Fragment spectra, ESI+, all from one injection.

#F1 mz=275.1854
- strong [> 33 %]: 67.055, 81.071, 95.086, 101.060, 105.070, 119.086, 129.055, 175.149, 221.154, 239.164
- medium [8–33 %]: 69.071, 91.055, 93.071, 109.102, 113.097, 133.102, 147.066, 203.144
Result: Fragments: 101.060 C5H9O2+, 95.086 C7H11+. Ion C14H27O5+, likely [M+H]+ of C14H26O5; structure open. (p = 0.85). Eluted at 546 s.

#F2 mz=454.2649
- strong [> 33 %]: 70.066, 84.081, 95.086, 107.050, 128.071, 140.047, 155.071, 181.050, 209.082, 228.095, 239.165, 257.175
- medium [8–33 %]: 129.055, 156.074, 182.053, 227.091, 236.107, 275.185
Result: Peaks explained: 257.175 C14H25O4+, 181.050 C9H9O4+, 107.050 C7H7O+. Best ion formula, uncertain: C20H40NO10+. (p = 0.82). Eluted at 546 s.

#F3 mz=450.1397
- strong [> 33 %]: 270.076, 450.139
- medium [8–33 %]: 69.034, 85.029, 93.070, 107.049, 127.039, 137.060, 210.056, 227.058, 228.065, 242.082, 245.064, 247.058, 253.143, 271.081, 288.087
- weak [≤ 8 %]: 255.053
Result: Fragments: 270.076 C15H12NO4+, 242.082 C14H12NO3+. Best ion formula, uncertain: C21H24NO10+. (p = 0.79). Eluted at 546 s.

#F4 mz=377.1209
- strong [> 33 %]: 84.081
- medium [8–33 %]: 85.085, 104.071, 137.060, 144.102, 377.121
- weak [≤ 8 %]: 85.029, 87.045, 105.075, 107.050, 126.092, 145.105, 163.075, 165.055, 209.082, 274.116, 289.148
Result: By mass alone: 144.102 C7H14NO2+, 107.050 C7H7O+, 104.071 C4H10NO2+, 85.029 C4H5O2+, 84.081 C5H10N+. Often a marker: 84.081 (lysine or pipecolate immonium); isomers are possible. Eluted at 546 s.

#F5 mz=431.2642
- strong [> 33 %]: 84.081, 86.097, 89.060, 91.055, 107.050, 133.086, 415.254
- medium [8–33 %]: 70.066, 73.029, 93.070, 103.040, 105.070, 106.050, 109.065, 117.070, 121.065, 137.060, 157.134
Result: By mass alone: 133.086 C6H13O3+, 107.050 C7H7O+, 103.040 C4H7O3+, 91.055 C7H7+, 89.060 C4H9O2+, 86.097 C5H12N+, 84.081 C5H10N+, 70.066 C4H8N+. Often a marker: 133.086 (polyethylene glycol unit), 91.055 (benzyl or tropylium), 89.060 (polyethylene glycol unit); isomers are possible. Eluted at 547 s.

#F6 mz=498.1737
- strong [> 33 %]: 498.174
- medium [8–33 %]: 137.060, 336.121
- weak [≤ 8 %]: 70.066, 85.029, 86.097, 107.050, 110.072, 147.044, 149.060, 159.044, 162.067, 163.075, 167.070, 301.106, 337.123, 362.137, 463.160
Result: Tentatively COc1cc(C=CC(=O)NCCc2ccc(O)cc2)ccc1OC1OC(CO)C(O)C(O)C1O or a related isomer (C24H29NO9, [M+Na]+). Likely class: Organooxygen compounds. Another ion of the same compound would help confirm this. (p = 0.51). Eluted at 547 s.

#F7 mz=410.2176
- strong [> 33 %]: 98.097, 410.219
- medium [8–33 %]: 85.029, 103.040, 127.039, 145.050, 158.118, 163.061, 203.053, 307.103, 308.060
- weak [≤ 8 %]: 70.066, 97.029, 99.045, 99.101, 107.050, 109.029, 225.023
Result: Tentative formulas, best first: C21H32NO7+, score 0.70. By mass alone: 158.118 C8H16NO2+, 127.039 C6H7O3+, 109.029 C6H5O2+, 103.040 C4H7O3+, 99.045 C5H7O2+, 98.097 C6H12N+, 97.029 C5H5O2+, 85.029 C4H5O2+. Eluted at 547 s.

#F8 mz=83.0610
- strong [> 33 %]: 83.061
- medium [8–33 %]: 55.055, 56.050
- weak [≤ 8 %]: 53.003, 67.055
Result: Best ion formula, uncertain: C4H7N2+. Eluted at 548 s.

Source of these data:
Species: Cyrtopodium glutiniferum
MS platform: Q Exactive Plus
Study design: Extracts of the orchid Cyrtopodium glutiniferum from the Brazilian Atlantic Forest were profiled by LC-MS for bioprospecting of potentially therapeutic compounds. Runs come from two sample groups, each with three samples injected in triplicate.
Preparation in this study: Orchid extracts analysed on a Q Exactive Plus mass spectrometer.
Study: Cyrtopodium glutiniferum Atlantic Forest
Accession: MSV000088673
